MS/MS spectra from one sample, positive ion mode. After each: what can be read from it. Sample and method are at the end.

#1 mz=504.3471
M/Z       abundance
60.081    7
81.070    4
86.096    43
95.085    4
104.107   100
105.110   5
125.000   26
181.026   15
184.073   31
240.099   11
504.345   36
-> Ion formula probably C26H51NO6P+. Another ion of the same compound would help confirm this. Estimated probability 0.54. tR 5.2 min.
Peak formulas, by exact mass: 60.081 C3H10N+; 86.096 C5H12N+; 104.107 C5H14NO+; 125.000 C2H6O4P+; 181.026 C5H10O5P+; 184.073 C5H15NO4P+; 240.099 C8H19NO5P+; 504.345 C26H51NO6P+ precursor

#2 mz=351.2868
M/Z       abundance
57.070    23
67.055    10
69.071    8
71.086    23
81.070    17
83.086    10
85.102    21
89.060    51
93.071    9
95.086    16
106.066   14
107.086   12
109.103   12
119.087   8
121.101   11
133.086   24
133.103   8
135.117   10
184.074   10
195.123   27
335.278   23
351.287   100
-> Ion C20H40NaO3+, likely [M+Na]+ of C20H40O3; structure open. Estimated probability 0.85. tR 5.2 min.
Peak formulas, by exact mass: 57.070 C4H9+; 67.055 C5H7+; 69.071 C5H9+; 71.086 C5H11+; 81.070 C6H9+; 83.086 C6H11+; 85.102 C6H13+; 93.071 C7H9+; 95.086 C7H11+; 107.086 C8H11+; 121.101 C9H13+; 135.117 C10H15+; 351.287 C20H40NaO3+ precursor

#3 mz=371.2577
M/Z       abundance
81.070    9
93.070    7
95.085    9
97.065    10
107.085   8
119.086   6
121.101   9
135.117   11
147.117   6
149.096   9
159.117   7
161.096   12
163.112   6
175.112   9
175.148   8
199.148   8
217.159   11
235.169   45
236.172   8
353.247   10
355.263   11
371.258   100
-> Likely 3-oxochola-4,6-dien-24-oate, CC(CCC(=O)O)C1CCC2C3C=CC4=CC(=O)CCC4(C)C3CCC12C (C24H34O3, [M+H]+). Likely class: Steroids and steroid derivatives. Estimated probability 0.86. tR 5.2 min.
Chance of each structure for C24H34O3 [M+H]+: 3-oxochola-4,6-dien-24-oate, CC(CCC(=O)O)C1CCC2C3C=CC4=CC(=O)CCC4(C)C3CCC12C (0.86); C=CCC1CC2=CC(=O)CCC2(C)C2CCC3(C)C(CC(=O)O)CCC3C12 (0.03); something else (0.11)
Peak formulas, by exact mass: 81.070 C6H9+; 93.070 C7H9+; 95.085 C7H11+; 97.065 C6H9O+; 107.085 C8H11+; 119.086 C9H11+; 121.101 C9H13+; 135.117 C10H15+; 147.117 C11H15+; 149.096 C10H13O+; 159.117 C12H15+; 161.096 C11H13O+; 163.112 C11H15O+; 175.112 C12H15O+; 175.148 C13H19+; 199.148 C15H19+; 217.159 C15H21O+; 235.169 C15H23O2+; 353.247 C24H33O2+ (H2O lost); 371.258 C24H35O3+ precursor

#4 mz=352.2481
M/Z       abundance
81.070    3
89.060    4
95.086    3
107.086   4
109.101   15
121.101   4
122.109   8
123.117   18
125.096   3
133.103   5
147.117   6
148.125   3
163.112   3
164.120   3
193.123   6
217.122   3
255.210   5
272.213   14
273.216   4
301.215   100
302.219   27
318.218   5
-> Ion formula probably C20H34NO4+. tR 5.3 min.

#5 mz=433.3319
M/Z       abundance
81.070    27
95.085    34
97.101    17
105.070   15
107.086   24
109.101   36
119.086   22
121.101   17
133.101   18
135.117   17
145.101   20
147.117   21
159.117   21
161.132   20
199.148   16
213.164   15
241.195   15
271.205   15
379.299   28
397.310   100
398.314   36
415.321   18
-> [M+H-H2O]+ of C27H46O5; a weak lead is trihydroxycholestanoic acid, CC(CCCC(C)C1CCC2C3C(O)CC4CC(O)CCC4(C)C3CC(O)C12C)C(=O)O or something close to it. Likely class: Steroids and steroid derivatives. Estimated probability 0.51. tR 5.3 min.
Chance of each structure: 3beta,4beta-dihydroxycholest-5-en-26-oate, CC(CCCC(C)C1CCC2C3CC=C4C(O)C(O)CCC4(C)C3CCC12C)C(=O)O as [M+H]+ (0.05); trihydroxycholestanoic acid, CC(CCCC(C)C1CCC2C3C(O)CC4CC(O)CCC4(C)C3CC(O)C12C)C(=O)O as [M+H-H2O]+ (0.04); CC(CCCC(C)C1CC(O)C2C3C(O)CC4CC(O)CCC4(C)C3CCC12C)C(=O)O as [M+H-H2O]+ (0.03); CC(CCCC(C)C1C(O)CC2C3C(O)CC4CC(O)CCC4(C)C3CCC21C)C(=O)O as [M+H-H2O]+ (0.03); something else (0.85)
Peak formulas, by exact mass: 81.070 C6H9+; 95.085 C7H11+; 97.101 C7H13+; 105.070 C8H9+; 107.086 C8H11+; 109.101 C8H13+; 119.086 C9H11+; 121.101 C9H13+; 133.101 C10H13+; 135.117 C10H15+; 145.101 C11H13+; 147.117 C11H15+; 159.117 C12H15+; 161.132 C12H17+; 199.148 C15H19+; 213.164 C16H21+; 241.195 C18H25+; 271.205 C19H27O+; 379.299 C27H39O+ (3 H2O lost); 397.310 C27H41O2+ (2 H2O lost); 415.321 C27H43O3+ (H2O lost)

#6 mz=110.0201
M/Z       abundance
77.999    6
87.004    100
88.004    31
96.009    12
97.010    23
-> Probably not a sample metabolite as such: magnesium adduct ion, MgC2H4N3O+. This scan alone may not settle the call. Estimated probability 0.89. tR 5.3 min.

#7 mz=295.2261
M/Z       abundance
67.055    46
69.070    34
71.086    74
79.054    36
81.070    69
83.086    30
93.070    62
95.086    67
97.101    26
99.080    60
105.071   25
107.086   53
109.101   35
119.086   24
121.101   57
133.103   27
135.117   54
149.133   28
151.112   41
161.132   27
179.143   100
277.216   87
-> Ion C18H31O3+, likely [M+H]+ of C18H30O3; structure open. Likely class: Fatty Acyls. Estimated probability 0.96. tR 5.3 min.
Peak formulas, by exact mass: 67.055 C5H7+; 69.070 C5H9+; 71.086 C5H11+; 79.054 C6H7+; 81.070 C6H9+; 83.086 C6H11+; 93.070 C7H9+; 95.086 C7H11+; 97.101 C7H13+; 99.080 C6H11O+; 105.071 C8H9+; 107.086 C8H11+; 109.101 C8H13+; 119.086 C9H11+; 121.101 C9H13+; 135.117 C10H15+; 149.133 C11H17+; 151.112 C10H15O+; 161.132 C12H17+; 179.143 C12H19O+; 277.216 C18H29O2+ (H2O lost)

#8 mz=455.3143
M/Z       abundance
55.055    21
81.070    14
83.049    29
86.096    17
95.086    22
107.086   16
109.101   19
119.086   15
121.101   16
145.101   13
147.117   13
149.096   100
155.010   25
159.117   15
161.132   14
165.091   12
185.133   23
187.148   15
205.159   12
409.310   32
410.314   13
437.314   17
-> Mass differences fit CH2O2 to 409.310. Fragments with one fitting formula: 161.132 C12H17+, 159.117 C12H15+, 147.117 C11H15+, 145.101 C11H13+, 121.101 C9H13+, 119.086 C9H11+, 109.101 C8H13+, 107.086 C8H11+, 95.086 C7H11+, 86.096 C5H12N+, 81.070 C6H9+, 55.055 C4H7+. Often a marker: 86.096 (leucine or isoleucine immonium); isomers are possible. tR 5.3 min.

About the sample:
Source: Mus musculus
Acquired on: Q-Exactive
Preparation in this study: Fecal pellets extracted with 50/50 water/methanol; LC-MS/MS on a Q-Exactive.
Medium: high-fat diet
Setting: On counter
Cage: 12
Time: collection 3
Genotype: LDLR knockout
Latitude and longitude as deposited: 32.84 N, 117.26 W
Dose: 4 weeks
Treatment: room air control
Extract: 50/50 water/methanol
Material: feces
Title: Mouse Fecal Metabolites
